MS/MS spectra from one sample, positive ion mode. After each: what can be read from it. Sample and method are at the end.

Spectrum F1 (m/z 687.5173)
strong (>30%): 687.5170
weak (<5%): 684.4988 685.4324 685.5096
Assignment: Tentative composition C40H72NaO7+. This ion alone may not settle the call. tR 566 s.

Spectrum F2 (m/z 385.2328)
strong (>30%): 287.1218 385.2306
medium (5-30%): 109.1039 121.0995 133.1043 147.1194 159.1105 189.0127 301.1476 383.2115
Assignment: The ion is C22H34NaO4+. This ion alone may not settle the call. tR 466 s.

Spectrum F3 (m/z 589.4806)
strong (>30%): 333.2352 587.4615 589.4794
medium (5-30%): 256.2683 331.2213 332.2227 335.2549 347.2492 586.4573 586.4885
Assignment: The ion is C35H66NaO5+. A better scan would help confirm this. tR 578 s.

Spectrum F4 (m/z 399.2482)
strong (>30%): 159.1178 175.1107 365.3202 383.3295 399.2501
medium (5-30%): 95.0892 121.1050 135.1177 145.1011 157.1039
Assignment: Tentative composition C18H40O7P+. A better scan would help confirm this. Much of the strong signal is not assigned to this ion. tR 485 s.

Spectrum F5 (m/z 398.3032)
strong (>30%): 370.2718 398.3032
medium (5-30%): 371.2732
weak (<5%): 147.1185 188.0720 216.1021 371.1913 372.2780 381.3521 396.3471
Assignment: Precursor loses C2H4 to 370.2718. Candidate ion formulas, none certain: C26H40NO2+ (55% of fragment height). If right, neutral C26H39NO2, [M+H]+. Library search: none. tR 530 s.

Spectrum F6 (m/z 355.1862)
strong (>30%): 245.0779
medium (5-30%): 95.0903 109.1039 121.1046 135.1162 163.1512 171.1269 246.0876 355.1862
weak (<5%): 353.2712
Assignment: Tentative composition C20H28NaO4+. This spectrum alone may not be enough to confirm it. tR 440 s.
Annotated peaks: 135.1162 C10H15+; 245.0779 C12H14NaO4+ loss of C8H14; 355.1862 C20H28NaO4+ (precursor)

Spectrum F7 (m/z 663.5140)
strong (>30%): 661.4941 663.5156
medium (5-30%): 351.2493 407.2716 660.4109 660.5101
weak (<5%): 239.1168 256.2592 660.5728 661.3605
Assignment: Tentative composition C38H72NaO7+. This ion alone may not settle the call. tR 554 s.

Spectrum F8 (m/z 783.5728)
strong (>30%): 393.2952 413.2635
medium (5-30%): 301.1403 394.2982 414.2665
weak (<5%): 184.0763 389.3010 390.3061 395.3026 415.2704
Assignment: Tentative composition C44H81NO8P+. The selected precursor is its M+1 isotope peak. tR 490 s.

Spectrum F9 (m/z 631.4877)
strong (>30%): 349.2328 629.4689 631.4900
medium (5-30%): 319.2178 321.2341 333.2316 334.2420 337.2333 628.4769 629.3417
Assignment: The ion is C37H68NaO6+. A better scan would help confirm this. tR 539 s.

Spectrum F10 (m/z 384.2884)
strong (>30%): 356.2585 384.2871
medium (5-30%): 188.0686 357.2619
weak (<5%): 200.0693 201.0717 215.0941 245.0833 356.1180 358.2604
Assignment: Precursor loses C2H4 to 356.2585. Candidate ion formulas, none certain: C25H38NO2+ (58% of fragment height). If right, neutral C25H37NO2, [M+H]+. If C25H38NO2+: fragments: 356.2585 C23H34NO2+, 188.0686 C11H10NO2+. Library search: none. tR 516 s.

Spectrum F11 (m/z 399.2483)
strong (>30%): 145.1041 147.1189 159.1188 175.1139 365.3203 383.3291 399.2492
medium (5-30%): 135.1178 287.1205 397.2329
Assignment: The ion is C18H40O7P+. A better scan would help confirm this. Much of the strong signal is not assigned to this ion. tR 478 s.

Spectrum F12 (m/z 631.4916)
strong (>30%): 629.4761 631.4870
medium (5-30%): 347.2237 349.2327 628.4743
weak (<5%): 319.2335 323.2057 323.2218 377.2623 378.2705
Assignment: The ion is C37H68NaO6+. A better scan would help confirm this. tR 552 s.

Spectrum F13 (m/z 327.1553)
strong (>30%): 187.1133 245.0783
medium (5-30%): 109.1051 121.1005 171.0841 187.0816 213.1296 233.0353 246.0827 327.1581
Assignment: No formula scored well. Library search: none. tR 400 s.

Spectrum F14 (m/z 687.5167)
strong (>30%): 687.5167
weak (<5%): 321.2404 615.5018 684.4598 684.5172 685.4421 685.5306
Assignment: Tentative composition C40H72NaO7+. This ion alone may not settle the call. tR 564 s.

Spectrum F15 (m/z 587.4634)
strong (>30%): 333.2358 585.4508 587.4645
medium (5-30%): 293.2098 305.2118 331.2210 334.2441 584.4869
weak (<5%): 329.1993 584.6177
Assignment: Tentative composition C35H64NaO5+. A better scan would help confirm this. tR 563 s.

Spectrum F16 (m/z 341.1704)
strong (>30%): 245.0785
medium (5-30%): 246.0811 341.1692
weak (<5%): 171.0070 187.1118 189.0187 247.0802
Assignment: [M+Na]+ of C19H26O4; a weak lead is CCCCOC(=O)c1ccccc1C(=O)OC1(C)CCCCC1 or something close to it. tR 413 s.
Ranked candidates for C19H26O4 [M+Na]+: 0.42 CCCCOC(=O)c1ccccc1C(=O)OC1(C)CCCCC1; 0.11 CC(C)COC(=O)c1ccccc1C(=O)OC1(C)CCCCC1; 0.07 CCCCOC(=O)c1ccccc1C(=O)OC(C)C1CCCC1; 0.40 none of these

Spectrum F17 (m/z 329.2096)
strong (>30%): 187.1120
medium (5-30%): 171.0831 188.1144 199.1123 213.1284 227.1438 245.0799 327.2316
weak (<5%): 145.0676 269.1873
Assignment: [M+H]+ of C21H28O3; best candidate, uncertain: methyl 7-oxodehydroabietate, COC(=O)C1(C)CCCC2(C)c3ccc(C(C)C)cc3C(=O)CC12. Likely class: Prenol lipids. tR 397 s.
Ranked candidates for C21H28O3 [M+H]+: 0.52 methyl 7-oxodehydroabietate, COC(=O)C1(C)CCCC2(C)c3ccc(C(C)C)cc3C(=O)CC12; 0.04 Cc1c(C(C)C)ccc2c1C(=O)CC1C(C)(C(=O)O)CCCC21C; 0.44 none of these
Annotated peaks: 187.1120 C13H15O+ loss of C8H14O2; 199.1123 C14H15O+ loss of C7H14O2; 213.1284 C15H17O+ loss of C6H12O2; 227.1438 C16H19O+ loss of C5H10O2; 269.1873 C19H25O+ loss of C2H4O2

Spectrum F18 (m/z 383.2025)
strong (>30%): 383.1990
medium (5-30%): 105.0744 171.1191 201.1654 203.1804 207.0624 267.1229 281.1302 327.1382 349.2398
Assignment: Precursor loses C4H8 to 327.1382. No formula scored well. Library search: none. tR 384 s.

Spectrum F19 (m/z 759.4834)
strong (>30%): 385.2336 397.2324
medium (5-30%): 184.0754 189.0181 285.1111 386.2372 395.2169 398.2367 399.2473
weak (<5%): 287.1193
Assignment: Tentative composition C39H74KN2NaO6P+. This ion alone may not settle the call. tR 472 s.

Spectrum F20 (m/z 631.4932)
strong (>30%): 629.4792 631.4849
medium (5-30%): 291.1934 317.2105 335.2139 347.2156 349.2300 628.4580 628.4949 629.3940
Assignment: The ion is C37H68NaO6+. A better scan would help confirm this. tR 547 s.

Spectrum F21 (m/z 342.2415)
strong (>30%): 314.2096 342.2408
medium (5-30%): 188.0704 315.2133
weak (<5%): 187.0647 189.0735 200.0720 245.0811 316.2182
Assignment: Likely formula C22H31NO2 ([M+H]+, ion C22H32NO2+). tR 470 s.
Ranked candidates for C22H31NO2 [M+H]+: 0.18 CCCCCCCCCCc1cc(C(=O)OCC)c2ccccc2n1 (in silico); 0.82 none of these
Annotated peaks: 188.0704 C11H10NO2+ loss of C11H22; 314.2096 C20H28NO2+ loss of C2H4; 342.2408 C22H32NO2+ (precursor)

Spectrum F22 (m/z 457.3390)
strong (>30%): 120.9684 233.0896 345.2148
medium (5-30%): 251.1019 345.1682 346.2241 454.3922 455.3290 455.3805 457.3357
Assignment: Likely Tris(2-ethylhexyl)phosphate, CCCCC(CC)COP(=O)(OCC(CC)CCCC)OCC(CC)CCCC (C24H51O4P, [M+Na]+). Likely class: Organic phosphoric acids and derivatives. tR 522 s.
Ranked candidates for C24H51O4P [M+Na]+: 0.79 Tris(2-ethylhexyl)phosphate, CCCCC(CC)COP(=O)(OCC(CC)CCCC)OCC(CC)CCCC; 0.05 trioctyl phosphate, CCCCCCCCOP(=O)(OCCCCCCCC)OCCCCCCCC; 0.16 none of these
Annotated peaks: 233.0896 C8H19NaO4P+; 345.2148 C16H35NaO4P+ loss of C8H16; 457.3357 C24H51NaO4P+ (precursor)

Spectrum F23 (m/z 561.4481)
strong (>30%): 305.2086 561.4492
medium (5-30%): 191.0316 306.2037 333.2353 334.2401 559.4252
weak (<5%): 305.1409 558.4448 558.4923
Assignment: Tentative composition C33H62NaO5+. A better scan would help confirm this. tR 561 s.

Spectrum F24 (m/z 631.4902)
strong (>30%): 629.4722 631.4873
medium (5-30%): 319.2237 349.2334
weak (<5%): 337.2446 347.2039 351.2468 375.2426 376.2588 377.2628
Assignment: The ion is C37H68NaO6+. A better scan would help confirm this. tR 553 s.

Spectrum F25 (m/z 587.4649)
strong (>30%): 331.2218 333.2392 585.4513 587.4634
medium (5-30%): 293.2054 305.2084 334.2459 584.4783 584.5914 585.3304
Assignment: Tentative composition C35H64NaO5+. A better scan would help confirm this. tR 565 s.
Annotated peaks: 293.2054 C16H30NaO3+; 331.2218 C19H32NaO3+; 587.4634 C35H64NaO5+ (precursor)

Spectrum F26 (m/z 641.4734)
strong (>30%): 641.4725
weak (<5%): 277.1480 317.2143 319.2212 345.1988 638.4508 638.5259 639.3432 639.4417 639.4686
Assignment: No formula scored well. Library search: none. tR 550 s.

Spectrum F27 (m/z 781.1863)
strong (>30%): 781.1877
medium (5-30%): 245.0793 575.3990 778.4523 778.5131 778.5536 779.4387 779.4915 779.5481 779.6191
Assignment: Reads as siloxane background ion. A better scan would help confirm this. tR 537 s.

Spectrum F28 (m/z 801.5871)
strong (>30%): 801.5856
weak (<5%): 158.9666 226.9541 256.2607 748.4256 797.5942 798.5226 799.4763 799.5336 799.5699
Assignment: Tentative composition C44H83NO9P+. The selected precursor is its M+1 isotope peak. tR 564 s.

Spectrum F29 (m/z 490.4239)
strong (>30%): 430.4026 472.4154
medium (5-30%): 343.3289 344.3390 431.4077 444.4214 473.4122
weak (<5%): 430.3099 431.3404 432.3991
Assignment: Tentative composition C31H56NO3+. tR 509 s.
Annotated peaks: 430.4026 C29H52NO+ loss of C2H4O2; 444.4214 C30H54NO+ loss of CH2O2; 472.4154 C31H54NO2+ loss of H2O

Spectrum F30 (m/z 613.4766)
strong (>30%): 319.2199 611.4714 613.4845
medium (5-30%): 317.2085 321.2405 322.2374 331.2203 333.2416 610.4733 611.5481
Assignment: Tentative composition C37H66NaO5+. A better scan would help confirm this. tR 573 s.

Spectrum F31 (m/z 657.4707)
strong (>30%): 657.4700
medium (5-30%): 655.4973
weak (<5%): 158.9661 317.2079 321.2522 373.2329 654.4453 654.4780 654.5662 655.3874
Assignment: Tentative composition C38H66NaO7+. A better scan would help confirm this. tR 549 s.

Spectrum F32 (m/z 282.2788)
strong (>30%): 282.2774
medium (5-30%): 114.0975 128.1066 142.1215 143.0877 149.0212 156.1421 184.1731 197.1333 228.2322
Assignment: Tentative composition C18H36NO+. tR 437 s.

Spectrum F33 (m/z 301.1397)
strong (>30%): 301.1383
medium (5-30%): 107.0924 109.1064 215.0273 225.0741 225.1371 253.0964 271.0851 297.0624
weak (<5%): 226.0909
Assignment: Tentative composition C16H22NaO4+. A better scan would help confirm this. tR 380 s.

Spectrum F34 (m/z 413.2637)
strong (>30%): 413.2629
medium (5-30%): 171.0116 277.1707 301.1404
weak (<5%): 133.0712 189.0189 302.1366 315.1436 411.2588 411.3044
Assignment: [M+Na]+ of C24H38O4; a weak lead is Dioctyl Phthalate, CCCCCCCCOC(=O)c1ccccc1C(=O)OCCCCCCCC or something close to it. tR 484 s.

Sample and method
Source given for the study: animalia
Acquired on: maXis
Preparation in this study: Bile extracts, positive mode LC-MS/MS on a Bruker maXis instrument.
Sample: method: positive mode LC-MS/MS, maXis; material: bile
Data set: Bile Extracts from over 1600 animals Positive mode
Repository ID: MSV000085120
